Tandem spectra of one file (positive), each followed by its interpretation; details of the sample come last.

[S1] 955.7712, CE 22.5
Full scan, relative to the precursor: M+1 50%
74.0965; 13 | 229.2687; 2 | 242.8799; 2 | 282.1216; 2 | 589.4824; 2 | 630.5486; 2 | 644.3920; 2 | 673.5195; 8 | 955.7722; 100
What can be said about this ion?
Composition C61H104NaO6+; not identified further. This ion alone may not settle the call. Eluted at 849 s.

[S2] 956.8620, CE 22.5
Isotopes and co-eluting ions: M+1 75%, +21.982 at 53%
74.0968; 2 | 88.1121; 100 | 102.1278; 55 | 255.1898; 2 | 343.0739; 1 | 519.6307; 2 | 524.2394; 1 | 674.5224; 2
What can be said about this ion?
Ion formula probably C61H114NO6+. A better scan would help confirm this. Estimated probability 0.74. Eluted at 850 s.

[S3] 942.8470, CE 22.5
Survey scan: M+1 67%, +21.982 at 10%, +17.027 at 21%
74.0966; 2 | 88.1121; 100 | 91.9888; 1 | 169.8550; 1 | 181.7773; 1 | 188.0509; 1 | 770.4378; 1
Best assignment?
Ion formula probably C60H112NO6+. Estimated probability 0.70. Eluted at 850 s.

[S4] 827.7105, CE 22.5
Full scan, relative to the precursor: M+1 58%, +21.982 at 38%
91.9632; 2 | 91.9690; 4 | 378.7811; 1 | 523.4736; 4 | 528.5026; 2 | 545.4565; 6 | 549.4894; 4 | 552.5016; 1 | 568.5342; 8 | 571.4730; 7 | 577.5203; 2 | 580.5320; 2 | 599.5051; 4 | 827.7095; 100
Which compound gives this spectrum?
Composition C51H96NaO6+; not identified further. This ion alone may not settle the call. Eluted at 851 s.

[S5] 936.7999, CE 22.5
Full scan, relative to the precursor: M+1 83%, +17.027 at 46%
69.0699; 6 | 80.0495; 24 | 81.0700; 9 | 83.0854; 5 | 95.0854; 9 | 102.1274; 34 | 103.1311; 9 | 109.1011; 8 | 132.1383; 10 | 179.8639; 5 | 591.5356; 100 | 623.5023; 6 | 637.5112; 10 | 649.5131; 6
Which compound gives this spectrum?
Ion formula probably C60H106NO6+. Estimated probability 0.79. Eluted at 852 s.
Peaks:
  623.5023 C41H67O4+
  591.5356 C38H71O4+
  109.1011 C8H13+
  95.0854 C7H11+
  83.0854 C6H11+
  81.0700 C6H9+
  69.0699 C5H9+

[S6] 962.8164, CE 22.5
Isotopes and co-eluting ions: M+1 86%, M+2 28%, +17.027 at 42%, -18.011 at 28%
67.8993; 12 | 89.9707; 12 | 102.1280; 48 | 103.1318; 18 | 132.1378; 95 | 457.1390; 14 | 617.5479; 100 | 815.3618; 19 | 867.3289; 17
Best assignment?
Ion formula probably C62H108NO6+. Estimated probability 0.79. Eluted at 852 s.
Peaks:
  617.5479 C40H73O4+

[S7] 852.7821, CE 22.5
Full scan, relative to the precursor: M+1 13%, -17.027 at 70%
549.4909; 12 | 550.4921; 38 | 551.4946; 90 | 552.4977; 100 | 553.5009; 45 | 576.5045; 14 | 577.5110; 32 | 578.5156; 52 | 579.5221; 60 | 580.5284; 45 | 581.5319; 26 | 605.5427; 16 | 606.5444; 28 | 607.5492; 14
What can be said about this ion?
Unknown. Eluted at 852 s.

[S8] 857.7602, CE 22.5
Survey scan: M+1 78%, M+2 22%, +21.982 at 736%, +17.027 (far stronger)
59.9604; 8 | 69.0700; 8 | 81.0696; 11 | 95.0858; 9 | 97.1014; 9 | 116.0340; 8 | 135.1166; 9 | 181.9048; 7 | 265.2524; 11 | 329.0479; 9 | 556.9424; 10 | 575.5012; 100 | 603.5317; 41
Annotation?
Ion formula probably C55H101O6+. This spectrum alone may not be enough to confirm it. Estimated probability 0.65. Eluted at 852 s.
Peaks:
  603.5317 C39H71O4+
  575.5012 C37H67O4+
  265.2524 C18H33O+
  135.1166 C10H15+
  97.1014 C7H13+
  95.0858 C7H11+
  81.0696 C6H9+
  69.0700 C5H9+

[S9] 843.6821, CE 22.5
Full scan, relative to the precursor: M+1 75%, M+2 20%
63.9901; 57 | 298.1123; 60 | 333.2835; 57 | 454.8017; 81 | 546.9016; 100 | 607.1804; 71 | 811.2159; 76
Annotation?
Ion formula probably C51H96KO6+. This ion alone may not settle the call. Much of the strong signal is not assigned to this ion. Eluted at 853 s.

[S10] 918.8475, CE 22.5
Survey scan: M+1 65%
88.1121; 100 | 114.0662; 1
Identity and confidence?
Ion formula probably C58H112NO6+. A better scan would help confirm this. Estimated probability 0.82. Eluted at 854 s.

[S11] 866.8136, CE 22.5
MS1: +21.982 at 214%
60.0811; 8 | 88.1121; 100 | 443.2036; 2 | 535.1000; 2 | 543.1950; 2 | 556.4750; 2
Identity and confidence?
Low-mass fragments fit 88.1121 C5H14N+, 60.0811 C3H10N+. Eluted at 855 s.

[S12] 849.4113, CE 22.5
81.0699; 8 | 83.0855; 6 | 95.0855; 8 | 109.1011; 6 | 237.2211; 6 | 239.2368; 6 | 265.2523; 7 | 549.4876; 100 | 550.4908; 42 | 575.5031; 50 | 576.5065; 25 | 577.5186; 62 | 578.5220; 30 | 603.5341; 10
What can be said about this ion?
Low-mass fragments fit 109.1011 C8H13+, 95.0855 C7H11+, 83.0855 C6H11+, 81.0699 C6H9+. The spectrum may be mixed. Eluted at 855 s.

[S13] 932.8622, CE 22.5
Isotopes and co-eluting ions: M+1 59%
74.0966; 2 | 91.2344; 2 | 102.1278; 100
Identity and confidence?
Ion formula probably C59H114NO6+. A better scan would help confirm this. Estimated probability 0.79. Eluted at 856 s.

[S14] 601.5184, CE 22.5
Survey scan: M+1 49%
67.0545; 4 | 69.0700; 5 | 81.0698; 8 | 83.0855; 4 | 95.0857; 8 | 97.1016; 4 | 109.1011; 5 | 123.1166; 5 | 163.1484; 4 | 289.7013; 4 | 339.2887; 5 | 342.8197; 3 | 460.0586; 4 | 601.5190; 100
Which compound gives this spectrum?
Ion formula probably C39H69O4+. Eluted at 858 s.
Peaks:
  601.5190 C39H69O4+ (precursor)
  339.2887 C21H39O3+
  163.1484 C12H19+
  123.1166 C9H15+
  109.1011 C8H13+
  97.1016 C7H13+
  95.0857 C7H11+
  83.0855 C6H11+
  81.0698 C6H9+
  69.0700 C5H9+
  67.0545 C5H7+

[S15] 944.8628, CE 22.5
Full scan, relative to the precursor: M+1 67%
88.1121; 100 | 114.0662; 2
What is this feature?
Ion formula probably C60H114NO6+. A better scan would help confirm this. Estimated probability 0.82. Eluted at 858 s.

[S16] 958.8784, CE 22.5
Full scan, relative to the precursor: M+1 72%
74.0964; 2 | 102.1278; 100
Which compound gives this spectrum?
Ion formula probably C61H116NO6+. A better scan would help confirm this. Estimated probability 0.82. Eluted at 858 s.

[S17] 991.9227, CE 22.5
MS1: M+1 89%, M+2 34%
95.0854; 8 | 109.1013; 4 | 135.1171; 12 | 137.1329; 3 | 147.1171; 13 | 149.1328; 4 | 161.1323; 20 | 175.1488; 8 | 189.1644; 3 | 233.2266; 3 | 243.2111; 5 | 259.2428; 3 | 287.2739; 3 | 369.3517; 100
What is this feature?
Low-mass fragments fit 161.1323 C12H17+, 147.1171 C11H15+, 135.1171 C10H15+, 95.0854 C7H11+. Eluted at 859 s.

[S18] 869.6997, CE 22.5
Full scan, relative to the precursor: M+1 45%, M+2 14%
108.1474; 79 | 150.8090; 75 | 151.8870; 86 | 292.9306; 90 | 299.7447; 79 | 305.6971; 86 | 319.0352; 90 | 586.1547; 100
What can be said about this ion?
Composition C53H98KO6+; not identified further. This ion alone may not settle the call. Eluted at 859 s.

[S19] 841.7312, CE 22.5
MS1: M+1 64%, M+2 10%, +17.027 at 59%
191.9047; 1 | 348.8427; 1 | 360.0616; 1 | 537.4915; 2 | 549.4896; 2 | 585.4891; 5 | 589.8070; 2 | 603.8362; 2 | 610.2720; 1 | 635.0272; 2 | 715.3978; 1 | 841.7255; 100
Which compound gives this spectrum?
Ion formula probably C54H97O6+. A better scan would help confirm this. Eluted at 860 s.

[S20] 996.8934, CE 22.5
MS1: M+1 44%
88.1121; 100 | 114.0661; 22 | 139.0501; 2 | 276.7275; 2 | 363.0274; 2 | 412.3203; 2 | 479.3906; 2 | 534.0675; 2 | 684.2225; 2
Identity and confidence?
Ion formula probably C64H118NO6+. Estimated probability 0.56. Eluted at 860 s.

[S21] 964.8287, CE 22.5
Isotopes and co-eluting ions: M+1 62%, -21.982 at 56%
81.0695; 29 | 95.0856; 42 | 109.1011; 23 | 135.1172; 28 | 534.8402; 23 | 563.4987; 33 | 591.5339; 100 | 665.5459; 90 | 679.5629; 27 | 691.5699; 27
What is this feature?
Ion formula probably C60H111NNaO6+. This ion alone may not settle the call. Estimated probability 0.75. Eluted at 861 s.
Peaks:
  679.5629 C43H76NaO4+
  665.5459 C42H74NaO4+
  563.4987 C34H68NaO4+
  135.1172 C10H15+
  109.1011 C8H13+
  95.0856 C7H11+
  81.0695 C6H9+

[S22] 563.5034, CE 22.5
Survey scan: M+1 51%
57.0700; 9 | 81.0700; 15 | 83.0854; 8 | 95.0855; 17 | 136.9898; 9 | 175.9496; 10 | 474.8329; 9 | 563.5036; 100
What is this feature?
Ion C36H67O4+, likely [M+H-H2O]+ of C36H68O5; structure open. A better scan would help confirm this. Estimated probability 0.75. Eluted at 861 s.
Peaks:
  563.5036 C36H67O4+ (precursor)
  95.0855 C7H11+
  83.0854 C6H11+
  81.0700 C6H9+
  57.0700 C4H9+

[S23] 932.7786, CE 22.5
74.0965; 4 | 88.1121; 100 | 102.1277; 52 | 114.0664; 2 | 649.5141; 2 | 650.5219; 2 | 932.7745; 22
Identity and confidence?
Composition C59H104NaO6+; not identified further. What was isolated is the M+1 isotope of that ion. The spectrum may be mixed. Eluted at 861 s.

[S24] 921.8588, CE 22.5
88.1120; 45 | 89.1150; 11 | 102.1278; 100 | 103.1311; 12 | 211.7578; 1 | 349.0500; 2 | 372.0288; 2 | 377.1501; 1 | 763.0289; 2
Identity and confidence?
Low-mass fragments fit 102.1278 C6H16N+, 88.1120 C5H14N+. The spectrum may be mixed. Eluted at 861 s.

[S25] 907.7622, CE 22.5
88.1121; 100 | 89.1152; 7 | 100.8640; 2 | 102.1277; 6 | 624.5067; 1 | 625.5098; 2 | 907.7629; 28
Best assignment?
Ion formula probably C57H102NaO6+. What was isolated is the M+2 isotope of that ion. The spectrum may be mixed. Eluted at 862 s.

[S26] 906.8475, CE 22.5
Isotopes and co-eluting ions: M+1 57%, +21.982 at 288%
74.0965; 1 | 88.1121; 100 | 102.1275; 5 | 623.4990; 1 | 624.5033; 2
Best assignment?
Ion formula probably C57H112NO6+. Estimated probability 0.80. Eluted at 863 s.

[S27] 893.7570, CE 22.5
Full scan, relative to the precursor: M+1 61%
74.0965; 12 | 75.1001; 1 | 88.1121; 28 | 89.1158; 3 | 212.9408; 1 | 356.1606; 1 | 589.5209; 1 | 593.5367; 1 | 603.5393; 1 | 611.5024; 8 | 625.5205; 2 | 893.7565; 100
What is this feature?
Ion formula probably C56H102NaO6+. Eluted at 863 s.

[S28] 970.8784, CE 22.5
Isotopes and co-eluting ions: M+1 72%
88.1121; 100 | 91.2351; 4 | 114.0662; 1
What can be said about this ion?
Ion formula probably C62H116NO6+. A better scan would help confirm this. Estimated probability 0.73. Eluted at 864 s.

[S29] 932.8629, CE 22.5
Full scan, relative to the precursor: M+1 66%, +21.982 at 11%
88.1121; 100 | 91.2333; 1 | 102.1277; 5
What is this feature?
Ion formula probably C59H114NO6+. Estimated probability 0.83. Eluted at 864 s.

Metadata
Species: Homo sapiens
Acquired on: Thermo Q Exactive Orbitrap
Method: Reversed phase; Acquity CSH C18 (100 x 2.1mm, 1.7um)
Time: 24 h
Strain: HepG2
Treatment: untreated control
Material: HepG2 cells
Run details: variable: Control
Dataset: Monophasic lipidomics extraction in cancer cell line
